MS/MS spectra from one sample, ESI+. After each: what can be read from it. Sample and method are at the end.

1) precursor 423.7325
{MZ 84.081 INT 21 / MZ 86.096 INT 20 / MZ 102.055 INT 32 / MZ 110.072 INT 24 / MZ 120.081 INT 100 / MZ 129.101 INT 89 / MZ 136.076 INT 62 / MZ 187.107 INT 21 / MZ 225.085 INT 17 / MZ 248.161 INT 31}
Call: Small ions: 102.055 C4H8NO2+, 86.096 C5H12N+, 84.081 C5H10N+. No formula scored well. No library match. Retention 1.5 min.

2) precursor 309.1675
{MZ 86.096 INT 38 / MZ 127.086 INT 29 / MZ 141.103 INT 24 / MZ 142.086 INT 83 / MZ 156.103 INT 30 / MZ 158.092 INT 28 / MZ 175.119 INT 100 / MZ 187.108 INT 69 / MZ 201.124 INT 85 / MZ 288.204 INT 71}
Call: Small ions: 86.096 C5H12N+. Candidate ion formulas, none certain: C12H25N2O7+ (score 0.09, explains 86%). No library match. Retention 1.5 min.

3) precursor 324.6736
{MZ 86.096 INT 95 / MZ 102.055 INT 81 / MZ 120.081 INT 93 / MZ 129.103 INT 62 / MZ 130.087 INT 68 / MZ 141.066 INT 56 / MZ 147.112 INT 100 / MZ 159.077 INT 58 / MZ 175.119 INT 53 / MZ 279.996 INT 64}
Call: Small ions: 102.055 C4H8NO2+, 86.096 C5H12N+. No formula scored well. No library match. Retention 1.5 min.

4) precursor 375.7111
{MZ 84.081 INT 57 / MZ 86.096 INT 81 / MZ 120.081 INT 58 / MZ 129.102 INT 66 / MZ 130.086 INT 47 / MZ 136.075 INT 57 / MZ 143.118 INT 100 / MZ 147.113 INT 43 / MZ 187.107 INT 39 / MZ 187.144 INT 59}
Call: Small ions: 86.096 C5H12N+, 84.081 C5H10N+. No formula scored well. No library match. Retention 1.2 min.

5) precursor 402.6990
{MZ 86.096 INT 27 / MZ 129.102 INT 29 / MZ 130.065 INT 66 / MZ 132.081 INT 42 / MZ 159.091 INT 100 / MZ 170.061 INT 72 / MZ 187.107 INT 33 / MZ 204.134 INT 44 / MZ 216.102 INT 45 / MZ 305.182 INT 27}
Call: Small ions: 132.081 C9H10N+, 86.096 C5H12N+. No formula scored well. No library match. Retention 1.9 min.

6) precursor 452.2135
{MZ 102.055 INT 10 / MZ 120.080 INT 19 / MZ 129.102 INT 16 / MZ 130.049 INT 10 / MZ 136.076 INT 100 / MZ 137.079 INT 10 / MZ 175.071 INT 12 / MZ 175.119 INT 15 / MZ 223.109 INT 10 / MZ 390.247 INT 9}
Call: Tentative composition C17H34N5O7S+. Another ion of the same compound would help confirm this. Confidence 0.51. Retention 1.2 min.
Assigned peaks: 102.055 C4H8NO2+ | 130.049 C5H8NO3+ | 175.071 C6H11N2O4+

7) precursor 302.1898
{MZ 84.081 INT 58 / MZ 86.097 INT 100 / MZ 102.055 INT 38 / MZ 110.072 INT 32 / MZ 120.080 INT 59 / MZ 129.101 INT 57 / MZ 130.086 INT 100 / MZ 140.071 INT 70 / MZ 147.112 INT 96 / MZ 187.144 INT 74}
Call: Small ions: 102.055 C4H8NO2+, 86.097 C5H12N+, 84.081 C5H10N+. No formula scored well. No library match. Retention 1.6 min.

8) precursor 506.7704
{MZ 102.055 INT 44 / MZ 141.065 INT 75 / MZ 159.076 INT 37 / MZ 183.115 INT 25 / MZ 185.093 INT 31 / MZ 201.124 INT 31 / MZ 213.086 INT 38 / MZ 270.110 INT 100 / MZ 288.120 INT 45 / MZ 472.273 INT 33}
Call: Small ions: 102.055 C4H8NO2+. No formula scored well. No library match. Retention 1.8 min.

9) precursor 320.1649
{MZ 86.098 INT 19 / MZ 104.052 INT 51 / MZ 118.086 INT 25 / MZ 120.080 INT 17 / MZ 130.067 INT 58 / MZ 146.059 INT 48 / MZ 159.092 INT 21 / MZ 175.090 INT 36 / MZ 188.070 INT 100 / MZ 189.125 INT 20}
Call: Small ions: 118.086 C5H12NO2+, 86.098 C5H12N+. No formula scored well. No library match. Retention 1.8 min.

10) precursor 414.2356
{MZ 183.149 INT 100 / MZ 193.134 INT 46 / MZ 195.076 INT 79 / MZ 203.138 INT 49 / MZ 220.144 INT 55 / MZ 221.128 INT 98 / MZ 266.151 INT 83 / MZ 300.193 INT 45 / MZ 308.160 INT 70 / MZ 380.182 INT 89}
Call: C18H32N5O6+; most likely C18H31N5O6 as [M+H]+. No structure assigned. Likely class: Polypeptides. This scan alone may not settle the call. Confidence 0.90. Retention 1.3 min.
Ranked candidates for C18H31N5O6 [M+H]+: CC(C)CC(NC(=O)CN)C(=O)N1CCCC1C(=O)NC(CCC(N)=O)C(=O)O (in silico) (0.05) | CCC(C)C(NC(=O)CN)C(=O)N1CCCC1C(=O)NC(CCC(N)=O)C(=O)O (in silico) (0.05) | not listed (0.90)
Assigned peaks: 183.149 C10H19N2O+ | 193.134 C11H17N2O+ | 195.076 C9H11N2O3+ | 203.138 C9H19N2O3+ | 220.144 C12H18N3O+ | 221.128 C12H17N2O2+ | 266.151 C13H20N3O3+ | 300.193 C14H26N3O4+ | 308.160 C15H22N3O4+

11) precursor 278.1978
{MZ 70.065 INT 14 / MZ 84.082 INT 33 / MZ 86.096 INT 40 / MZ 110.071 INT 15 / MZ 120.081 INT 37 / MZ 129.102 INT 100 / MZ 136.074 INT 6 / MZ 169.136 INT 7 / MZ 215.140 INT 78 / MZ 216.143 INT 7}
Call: Small ions: 86.096 C5H12N+, 84.082 C5H10N+, 70.065 C4H8N+. No formula scored well. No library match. Retention 2.1 min.

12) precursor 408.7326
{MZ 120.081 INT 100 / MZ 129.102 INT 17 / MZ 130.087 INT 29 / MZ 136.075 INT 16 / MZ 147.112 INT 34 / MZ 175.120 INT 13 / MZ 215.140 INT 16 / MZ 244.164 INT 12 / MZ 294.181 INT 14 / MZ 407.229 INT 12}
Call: No formula scored well. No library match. Retention 1.7 min.

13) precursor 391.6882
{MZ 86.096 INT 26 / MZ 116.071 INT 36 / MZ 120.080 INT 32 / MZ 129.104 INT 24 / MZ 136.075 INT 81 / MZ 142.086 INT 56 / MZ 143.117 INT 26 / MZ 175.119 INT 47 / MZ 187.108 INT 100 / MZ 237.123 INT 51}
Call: Small ions: 116.071 C5H10NO2+, 86.096 C5H12N+. No formula scored well. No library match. Retention 1.0 min.

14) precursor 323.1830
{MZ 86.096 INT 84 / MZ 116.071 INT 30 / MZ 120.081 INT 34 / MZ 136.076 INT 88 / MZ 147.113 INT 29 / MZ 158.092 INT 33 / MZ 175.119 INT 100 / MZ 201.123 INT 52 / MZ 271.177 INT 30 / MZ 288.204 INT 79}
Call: Small ions: 116.071 C5H10NO2+, 86.096 C5H12N+. Candidate ion formulas, none certain: C13H27N2O7+ (score 0.09, explains 84%). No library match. Retention 1.9 min.

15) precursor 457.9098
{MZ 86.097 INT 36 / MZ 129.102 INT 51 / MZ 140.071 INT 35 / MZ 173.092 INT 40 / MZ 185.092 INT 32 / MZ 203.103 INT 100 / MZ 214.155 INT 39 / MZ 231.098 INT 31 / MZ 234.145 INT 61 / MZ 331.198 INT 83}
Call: Small ions: 86.097 C5H12N+. No formula scored well. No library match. Retention 2.1 min.

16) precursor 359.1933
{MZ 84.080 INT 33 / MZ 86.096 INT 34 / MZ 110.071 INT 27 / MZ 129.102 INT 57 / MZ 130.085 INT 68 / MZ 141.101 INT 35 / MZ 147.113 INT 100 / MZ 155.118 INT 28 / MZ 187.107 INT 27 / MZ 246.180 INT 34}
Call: Small ions: 86.096 C5H12N+, 84.080 C5H10N+. No formula scored well. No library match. Retention 1.4 min.

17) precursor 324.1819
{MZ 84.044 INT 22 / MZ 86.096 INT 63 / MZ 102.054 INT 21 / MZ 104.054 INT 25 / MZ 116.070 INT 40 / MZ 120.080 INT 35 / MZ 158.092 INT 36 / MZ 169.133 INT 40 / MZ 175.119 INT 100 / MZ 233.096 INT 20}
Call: Small ions: 116.070 C5H10NO2+, 102.054 C4H8NO2+, 86.096 C5H12N+. No formula scored well. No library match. Retention 2.1 min.

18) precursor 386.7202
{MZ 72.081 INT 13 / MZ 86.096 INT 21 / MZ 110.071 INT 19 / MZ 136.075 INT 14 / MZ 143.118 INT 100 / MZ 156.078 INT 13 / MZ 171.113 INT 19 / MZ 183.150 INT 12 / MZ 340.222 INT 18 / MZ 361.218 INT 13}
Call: Small ions: 86.096 C5H12N+, 72.081 C4H10N+. No formula scored well. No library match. Retention 1.7 min.

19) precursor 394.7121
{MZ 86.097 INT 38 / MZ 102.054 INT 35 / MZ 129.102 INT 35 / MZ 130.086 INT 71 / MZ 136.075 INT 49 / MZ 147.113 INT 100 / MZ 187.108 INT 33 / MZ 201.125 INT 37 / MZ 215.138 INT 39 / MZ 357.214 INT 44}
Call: Small ions: 102.054 C4H8NO2+, 86.097 C5H12N+. No formula scored well. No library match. Retention 1.8 min.

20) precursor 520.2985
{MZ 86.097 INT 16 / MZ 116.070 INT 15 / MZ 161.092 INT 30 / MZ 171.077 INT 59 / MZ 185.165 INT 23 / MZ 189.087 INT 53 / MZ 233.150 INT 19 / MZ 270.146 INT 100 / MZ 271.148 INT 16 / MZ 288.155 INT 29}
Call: Tentatively Seryl-Threonyl-Valyl-Leucyl-Threonine, CC(C)CC(NC(=O)C(NC(=O)C(NC(=O)C(N)CO)C(C)O)C(C)C)C(=O)NC(C(=O)O)C(C)O or a related isomer (C22H41N5O9, [M+H]+). Likely class: Carboxylic acids and derivatives. Confidence 0.51. Retention 2.2 min.
Ranked candidates for C22H41N5O9 [M+H]+: Seryl-Threonyl-Valyl-Leucyl-Threonine, CC(C)CC(NC(=O)C(NC(=O)C(NC(=O)C(N)CO)C(C)O)C(C)C)C(=O)NC(C(=O)O)C(C)O (0.18) | not listed (0.82)
Assigned peaks: 86.097 C5H12N+ | 116.070 C5H10NO2+ | 161.092 C6H13N2O3+ | 171.077 C7H11N2O3+ | 185.165 C10H21N2O+ | 189.087 C7H13N2O4+ | 233.150 C10H21N2O4+ | 288.155 C12H22N3O5+

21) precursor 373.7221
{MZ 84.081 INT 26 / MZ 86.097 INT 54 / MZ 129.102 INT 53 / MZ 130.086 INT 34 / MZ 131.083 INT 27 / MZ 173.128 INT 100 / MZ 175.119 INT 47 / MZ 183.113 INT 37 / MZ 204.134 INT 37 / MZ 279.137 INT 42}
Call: Small ions: 86.097 C5H12N+, 84.081 C5H10N+. No formula scored well. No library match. Retention 1.1 min.

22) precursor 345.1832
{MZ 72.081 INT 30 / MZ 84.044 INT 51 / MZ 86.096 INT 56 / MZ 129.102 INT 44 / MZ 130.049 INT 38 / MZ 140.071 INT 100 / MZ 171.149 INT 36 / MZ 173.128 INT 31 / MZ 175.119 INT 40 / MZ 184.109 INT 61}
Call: Small ions: 86.096 C5H12N+, 72.081 C4H10N+. Candidate ion formulas, none certain: C19H25N2O4+ (score 0.13, explains 100%). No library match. Retention 0.4 min.

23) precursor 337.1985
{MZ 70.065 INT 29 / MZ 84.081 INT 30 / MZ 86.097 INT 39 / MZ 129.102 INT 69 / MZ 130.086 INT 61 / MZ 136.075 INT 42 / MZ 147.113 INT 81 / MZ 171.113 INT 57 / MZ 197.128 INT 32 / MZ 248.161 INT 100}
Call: Small ions: 86.097 C5H12N+, 84.081 C5H10N+, 70.065 C4H8N+. No formula scored well. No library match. Retention 0.7 min.

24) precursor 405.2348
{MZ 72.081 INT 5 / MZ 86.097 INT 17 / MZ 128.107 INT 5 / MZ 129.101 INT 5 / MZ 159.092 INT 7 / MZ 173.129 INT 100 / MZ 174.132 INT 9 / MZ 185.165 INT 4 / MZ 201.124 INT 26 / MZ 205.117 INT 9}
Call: Tentatively CC(C)CC(NC(=O)C(NC(=O)C(N)CO)C(C)C)C(=O)NC(CO)C(=O)O or a related isomer (C17H32N4O7, [M+H]+). Confidence 0.52. Retention 1.5 min.
Assigned peaks: 72.081 C4H10N+ | 86.097 C5H12N+ | 128.107 C7H14NO+ | 159.092 C10H11N2+ | 173.129 C8H17N2O2+ | 185.165 C10H21N2O+ | 201.124 C9H17N2O3+ | 205.117 C8H17N2O4+

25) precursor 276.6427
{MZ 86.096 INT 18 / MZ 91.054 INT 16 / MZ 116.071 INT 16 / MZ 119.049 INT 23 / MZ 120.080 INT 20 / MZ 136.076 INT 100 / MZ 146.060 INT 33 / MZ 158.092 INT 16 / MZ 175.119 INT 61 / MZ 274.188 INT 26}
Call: No formula scored well. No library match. Retention 0.6 min.

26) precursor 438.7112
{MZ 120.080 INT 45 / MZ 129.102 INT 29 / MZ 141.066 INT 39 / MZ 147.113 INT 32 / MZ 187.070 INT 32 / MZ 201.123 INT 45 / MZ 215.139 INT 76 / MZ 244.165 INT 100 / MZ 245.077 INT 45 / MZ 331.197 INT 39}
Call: No formula scored well. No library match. Retention 1.5 min.

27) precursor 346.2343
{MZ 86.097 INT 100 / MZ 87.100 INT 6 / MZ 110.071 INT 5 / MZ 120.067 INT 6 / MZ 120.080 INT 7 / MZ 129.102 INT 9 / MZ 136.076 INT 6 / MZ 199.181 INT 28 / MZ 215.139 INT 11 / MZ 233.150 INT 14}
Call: Small ions: 86.097 C5H12N+. Candidate ion formulas, none certain: C16H32N3O5+ (score 0.29, explains 92%). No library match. Retention 1.8 min.

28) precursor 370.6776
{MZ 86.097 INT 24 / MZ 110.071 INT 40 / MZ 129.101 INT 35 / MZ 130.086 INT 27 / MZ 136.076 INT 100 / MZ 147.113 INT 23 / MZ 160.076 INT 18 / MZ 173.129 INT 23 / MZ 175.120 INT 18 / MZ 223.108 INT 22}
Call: Small ions: 86.097 C5H12N+. No formula scored well. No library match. Retention 1.7 min.

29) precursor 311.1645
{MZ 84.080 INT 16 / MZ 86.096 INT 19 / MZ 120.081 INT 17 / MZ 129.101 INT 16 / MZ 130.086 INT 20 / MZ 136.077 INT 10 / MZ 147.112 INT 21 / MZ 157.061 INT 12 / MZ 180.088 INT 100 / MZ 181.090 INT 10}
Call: Small ions: 86.096 C5H12N+, 84.080 C5H10N+. No formula scored well. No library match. Retention 0.7 min.

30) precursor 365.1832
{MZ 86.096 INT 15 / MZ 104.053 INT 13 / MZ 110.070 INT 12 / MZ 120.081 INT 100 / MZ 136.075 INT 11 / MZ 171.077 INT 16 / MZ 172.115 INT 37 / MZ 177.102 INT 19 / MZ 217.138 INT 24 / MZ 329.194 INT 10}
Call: Tentative composition C17H25N4O5+. Confidence 0.70. Retention 1.4 min.
Assigned peaks: 86.096 C5H12N+ | 110.070 C5H8N3+ | 171.077 C7H11N2O3+ | 177.102 C10H13N2O+

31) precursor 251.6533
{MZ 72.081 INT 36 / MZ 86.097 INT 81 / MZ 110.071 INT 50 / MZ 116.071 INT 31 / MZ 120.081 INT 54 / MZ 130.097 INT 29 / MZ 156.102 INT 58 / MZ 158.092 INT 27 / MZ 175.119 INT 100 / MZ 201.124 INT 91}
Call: No formula scored well. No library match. Retention 0.8 min.

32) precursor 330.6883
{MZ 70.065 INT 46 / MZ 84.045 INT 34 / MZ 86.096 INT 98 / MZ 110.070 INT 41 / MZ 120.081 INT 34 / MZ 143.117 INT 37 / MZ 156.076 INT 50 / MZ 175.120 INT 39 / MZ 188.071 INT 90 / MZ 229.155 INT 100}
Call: Small ions: 86.096 C5H12N+, 70.065 C4H8N+. No formula scored well. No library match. Retention 1.5 min.

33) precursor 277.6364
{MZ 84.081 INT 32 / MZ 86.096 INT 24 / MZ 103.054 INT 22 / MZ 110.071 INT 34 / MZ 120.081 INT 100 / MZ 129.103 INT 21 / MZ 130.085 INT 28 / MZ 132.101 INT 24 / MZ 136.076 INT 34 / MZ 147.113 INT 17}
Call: No formula scored well. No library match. Retention 0.7 min.

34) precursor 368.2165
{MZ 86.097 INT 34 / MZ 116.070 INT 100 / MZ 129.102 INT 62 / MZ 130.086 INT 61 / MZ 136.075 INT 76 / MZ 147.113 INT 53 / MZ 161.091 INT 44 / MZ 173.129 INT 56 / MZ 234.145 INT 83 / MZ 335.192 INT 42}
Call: Small ions: 116.070 C5H10NO2+, 86.097 C5H12N+. No formula scored well. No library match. Retention 1.0 min.

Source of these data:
Source: Mus musculus
Acquired on: impact
Method: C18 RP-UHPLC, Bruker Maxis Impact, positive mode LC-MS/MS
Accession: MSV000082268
